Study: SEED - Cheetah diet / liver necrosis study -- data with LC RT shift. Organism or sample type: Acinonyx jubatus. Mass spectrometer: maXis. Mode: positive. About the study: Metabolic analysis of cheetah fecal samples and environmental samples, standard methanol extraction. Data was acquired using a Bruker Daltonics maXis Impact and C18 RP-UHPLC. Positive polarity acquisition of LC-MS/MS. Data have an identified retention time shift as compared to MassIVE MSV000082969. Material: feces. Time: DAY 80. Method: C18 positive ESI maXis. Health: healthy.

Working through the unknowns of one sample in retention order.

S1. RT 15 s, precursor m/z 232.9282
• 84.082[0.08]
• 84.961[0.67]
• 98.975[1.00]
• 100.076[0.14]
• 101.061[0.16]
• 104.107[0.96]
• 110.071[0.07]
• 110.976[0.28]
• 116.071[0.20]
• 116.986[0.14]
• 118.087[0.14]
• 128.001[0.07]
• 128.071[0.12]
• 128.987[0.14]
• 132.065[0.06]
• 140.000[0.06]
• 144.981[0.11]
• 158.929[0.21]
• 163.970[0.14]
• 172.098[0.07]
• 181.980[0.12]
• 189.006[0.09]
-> Reads as inorganic or metal-containing ion. This scan alone may not settle the call.

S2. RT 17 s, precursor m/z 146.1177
• 60.084[0.05]
• 68.982[0.03]
• 70.065[0.03]
• 72.082[0.23] C4H10N+ (C3H6O2 lost)
• 82.068[0.03]
• 84.044[0.08] C4H6NO+ (C3H10O lost)
• 84.081[0.46] C5H10N+ (C2H6O2 lost)
• 84.960[0.10]
• 85.084[0.04]
• 86.097[0.06] C5H12N+ (C2H4O2 lost)
• 87.044[1.00] C4H7O2+ (C3H9N lost)
• 88.048[0.03]
• 95.023[0.03]
• 112.112[0.10]
• 113.029[0.02]
• 144.101[0.11]
• 146.118[0.28] C7H16NO2+ precursor
-> [M]+ of C7H16NO2; best candidate, uncertain: Acetylcholine, CC(=O)OCC[N+](C)(C)C.
Possible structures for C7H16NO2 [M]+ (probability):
Acetylcholine, CC(=O)OCC[N+](C)(C)C: 0.56
Deoxycarnitine, C[N+](C)(C)CCCC(=O)O: 0.09
not listed: 0.35

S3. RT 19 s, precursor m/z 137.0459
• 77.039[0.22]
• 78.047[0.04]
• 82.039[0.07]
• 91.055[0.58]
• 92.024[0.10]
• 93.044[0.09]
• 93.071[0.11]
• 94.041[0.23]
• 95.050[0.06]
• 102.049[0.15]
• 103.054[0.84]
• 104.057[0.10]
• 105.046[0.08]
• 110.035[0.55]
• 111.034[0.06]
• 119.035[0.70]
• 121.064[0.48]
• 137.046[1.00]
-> Likely Hypoxanthine, Oc1ncnc2nc[nH]c12 (C5H4N4O, [M+H]+).

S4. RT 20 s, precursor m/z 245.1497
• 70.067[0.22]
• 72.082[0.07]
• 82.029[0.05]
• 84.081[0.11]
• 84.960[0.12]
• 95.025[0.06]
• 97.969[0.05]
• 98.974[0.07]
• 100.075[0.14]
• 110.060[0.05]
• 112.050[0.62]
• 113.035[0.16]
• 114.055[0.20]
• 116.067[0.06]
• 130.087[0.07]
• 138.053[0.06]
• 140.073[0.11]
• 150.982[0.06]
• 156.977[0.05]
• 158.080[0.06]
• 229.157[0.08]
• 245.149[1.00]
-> Ion formula C11H21N2O4+; adduct and structure open. This scan alone may not settle the call.

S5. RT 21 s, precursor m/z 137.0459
• 66.033[0.03] C4H4N+ (CHN3O lost)
• 77.039[0.14]
• 81.033[0.03]
• 82.040[0.11] C3H4N3+ (C2HNO lost)
• 91.054[0.26]
• 92.024[0.09] C4H2N3+ (CH3NO lost)
• 93.009[0.02]
• 93.045[0.15]
• 93.070[0.08]
• 94.040[0.23] C4H4N3+ (HNCO lost)
• 95.049[0.05]
• 102.047[0.04]
• 103.054[0.58]
• 104.056[0.02]
• 110.035[0.66] C4H4N3O+ (HCN lost)
• 119.035[0.73] C5H3N4+ (H2O lost)
• 120.019[0.05]
• 120.038[0.04]
• 121.040[0.07]
• 121.064[0.33]
• 122.068[0.03]
• 137.046[1.00] C5H5N4O+ precursor
-> Likely Hypoxanthine, Oc1ncnc2nc[nH]c12 (C5H4N4O, [M+H]+).
Possible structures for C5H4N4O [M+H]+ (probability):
Hypoxanthine, Oc1ncnc2nc[nH]c12: 0.82
Allopurinol, Oc1ncnc2n[nH]cc12: 0.05
not listed: 0.13

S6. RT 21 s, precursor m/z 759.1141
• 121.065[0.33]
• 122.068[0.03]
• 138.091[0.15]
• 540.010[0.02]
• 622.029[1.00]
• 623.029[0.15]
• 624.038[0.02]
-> By mass alone: 138.091 C8H12NO+, 121.065 C8H9O+. No formula scored well. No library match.

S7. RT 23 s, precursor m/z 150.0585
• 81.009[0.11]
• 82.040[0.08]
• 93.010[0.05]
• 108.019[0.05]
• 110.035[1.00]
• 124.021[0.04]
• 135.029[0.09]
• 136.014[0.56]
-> Tentative composition C5H12NO2S+. Some main peaks are unassigned, so the spectrum may be mixed.

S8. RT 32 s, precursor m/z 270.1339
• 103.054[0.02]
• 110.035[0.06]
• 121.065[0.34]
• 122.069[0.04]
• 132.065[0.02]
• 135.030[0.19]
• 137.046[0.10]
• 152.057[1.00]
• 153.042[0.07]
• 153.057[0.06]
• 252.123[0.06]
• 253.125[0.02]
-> Ion formula C13H20NO5+; adduct and structure open. This scan alone may not settle the call. Some main peaks are unassigned, so the spectrum may be mixed.
